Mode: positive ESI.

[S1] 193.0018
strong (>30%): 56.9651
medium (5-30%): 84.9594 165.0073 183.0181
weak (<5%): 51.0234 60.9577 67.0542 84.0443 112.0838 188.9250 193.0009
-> Probably not a sample metabolite as such: calcium adduct ion, CaC4H9O6+. (p = 0.95). Elutes at 91 s.

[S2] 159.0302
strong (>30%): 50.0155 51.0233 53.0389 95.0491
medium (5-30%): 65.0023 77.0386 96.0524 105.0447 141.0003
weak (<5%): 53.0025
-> Composition C6H8NO2S+; not identified further. The selected precursor is its M+1 isotope peak. (p = 0.98). Elutes at 89 s.

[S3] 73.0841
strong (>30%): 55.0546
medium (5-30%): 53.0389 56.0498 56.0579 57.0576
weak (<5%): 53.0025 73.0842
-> Ion C4H10N+, likely [M+H]+ of C4H9N; structure open. The selected precursor is its M+1 isotope peak. (p = 0.92). Elutes at 93 s.

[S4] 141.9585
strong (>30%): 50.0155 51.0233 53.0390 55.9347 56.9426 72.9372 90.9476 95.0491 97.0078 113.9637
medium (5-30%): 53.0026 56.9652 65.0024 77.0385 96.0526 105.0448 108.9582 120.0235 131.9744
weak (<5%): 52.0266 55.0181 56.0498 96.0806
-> Probably not a sample metabolite as such: iron adduct ion, FeC3H4NO2+. (p = 0.97). Elutes at 93 s.

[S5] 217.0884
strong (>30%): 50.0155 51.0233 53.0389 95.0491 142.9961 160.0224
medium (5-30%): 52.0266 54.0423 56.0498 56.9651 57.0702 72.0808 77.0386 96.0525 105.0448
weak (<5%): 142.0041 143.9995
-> Low-mass fragments fit 95.0491 C6H7O+, 57.0702 C4H9+, 53.0389 C4H5+, 51.0233 C4H3+. Elutes at 87 s.

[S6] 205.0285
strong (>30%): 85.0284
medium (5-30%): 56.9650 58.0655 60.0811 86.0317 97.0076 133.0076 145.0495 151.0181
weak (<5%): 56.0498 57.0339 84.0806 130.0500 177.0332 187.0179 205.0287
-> Low-mass fragments fit 145.0495 C6H9O4+, 85.0284 C4H5O2+, 58.0655 C3H8N+. Possible markers: 85.0284 (the acylcarnitine marker). Elutes at 89 s.

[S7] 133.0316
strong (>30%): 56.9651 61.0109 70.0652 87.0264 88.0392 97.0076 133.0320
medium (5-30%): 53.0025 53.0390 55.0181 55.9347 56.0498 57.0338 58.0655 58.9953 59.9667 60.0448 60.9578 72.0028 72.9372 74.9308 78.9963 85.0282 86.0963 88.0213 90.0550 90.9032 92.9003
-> Precursor loses CH2O2 to 87.0264. Low-mass fragments fit 85.0282 C4H5O2+, 60.0448 C2H6NO+, 57.0338 C3H5O+, 56.0498 C3H6N+, 55.0181 C3H3O+, 53.0390 C4H5+. Elutes at 89 s.

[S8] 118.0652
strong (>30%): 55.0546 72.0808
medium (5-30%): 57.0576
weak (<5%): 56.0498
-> Composition C8H8N+; not identified further. Some main peaks are unassigned, so the spectrum may be mixed. Elutes at 92 s.

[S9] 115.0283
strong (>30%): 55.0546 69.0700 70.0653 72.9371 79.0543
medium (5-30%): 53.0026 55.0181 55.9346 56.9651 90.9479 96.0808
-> Low-mass fragments fit 55.0181 C3H3O+. Elutes at 90 s.

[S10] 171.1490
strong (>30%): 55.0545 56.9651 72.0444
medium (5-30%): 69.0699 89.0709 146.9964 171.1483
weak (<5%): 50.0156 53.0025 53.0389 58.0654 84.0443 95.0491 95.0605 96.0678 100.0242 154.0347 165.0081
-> Best ion formula, uncertain: C9H19N2O+. (p = 0.64). Elutes at 88 s.
Assigned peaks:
171.1483 = C9H19N2O+ (precursor)
89.0709 = C3H9N2O+
72.0444 = C3H6NO+
69.0699 = C5H9+
55.0545 = C4H7+
53.0389 = C4H5+

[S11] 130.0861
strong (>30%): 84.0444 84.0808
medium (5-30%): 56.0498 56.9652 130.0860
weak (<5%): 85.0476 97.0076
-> [M+H]+ of C6H11NO2; best candidate, uncertain: Pipecolic acid, O=C(O)C1CCCCN1. (p = 0.67). Elutes at 90 s.
Assigned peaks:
130.0860 = C6H12NO2+ (precursor)
84.0808 = C5H10N+
84.0444 = C4H6NO+
56.0498 = C3H6N+
Structure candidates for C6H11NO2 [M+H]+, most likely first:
Pipecolic acid, O=C(O)C1CCCCN1 (67%)
none of these (33%)

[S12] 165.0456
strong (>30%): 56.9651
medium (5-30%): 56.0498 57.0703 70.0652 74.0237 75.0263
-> Low-mass fragments fit 74.0237 C2H4NO2+. Elutes at 91 s.

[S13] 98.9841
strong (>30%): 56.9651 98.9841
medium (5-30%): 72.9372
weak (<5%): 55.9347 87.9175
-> Likely inorganic or metal-containing ion. (p = 0.80). Elutes at 90 s.

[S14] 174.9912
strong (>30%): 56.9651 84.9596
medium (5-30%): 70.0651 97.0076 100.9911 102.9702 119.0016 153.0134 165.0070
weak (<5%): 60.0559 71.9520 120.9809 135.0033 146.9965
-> Probably not a sample metabolite as such: calcium adduct ion, CaC4H7O5+. (p = 0.93). Elutes at 88 s.

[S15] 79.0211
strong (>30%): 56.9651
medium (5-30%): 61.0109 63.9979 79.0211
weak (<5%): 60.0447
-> Composition C2H7OS+; not identified further. Some main peaks are unassigned, so the spectrum may be mixed. Elutes at 89 s.

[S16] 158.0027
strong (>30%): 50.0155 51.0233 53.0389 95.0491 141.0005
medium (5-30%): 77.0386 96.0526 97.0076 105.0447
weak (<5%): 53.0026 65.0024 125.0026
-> Low-mass fragments fit 51.0233 C4H3+. Elutes at 88 s.

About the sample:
Sample origin: Homo sapiens
MS platform: Q Exactive
Material: plasma
Clinical group: first episode psychosis
Title: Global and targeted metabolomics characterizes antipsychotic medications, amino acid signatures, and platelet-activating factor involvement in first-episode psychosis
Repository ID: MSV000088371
